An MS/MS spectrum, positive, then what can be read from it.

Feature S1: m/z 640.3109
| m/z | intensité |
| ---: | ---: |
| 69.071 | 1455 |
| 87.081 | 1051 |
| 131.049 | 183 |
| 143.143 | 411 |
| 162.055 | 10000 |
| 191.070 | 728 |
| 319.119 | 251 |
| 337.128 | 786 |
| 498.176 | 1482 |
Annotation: By mass alone: 87.081 C5H11O+, 69.071 C5H9+. Formula candidates: C35H46NO10+ (100% of fragment height). Eluted at 7.7 min.

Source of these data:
Species: Veronicastrum virginicum
Acquired on: Orbitrap Fusion
Setting: botanical garden, adult live plants
Material: flower
Dataset: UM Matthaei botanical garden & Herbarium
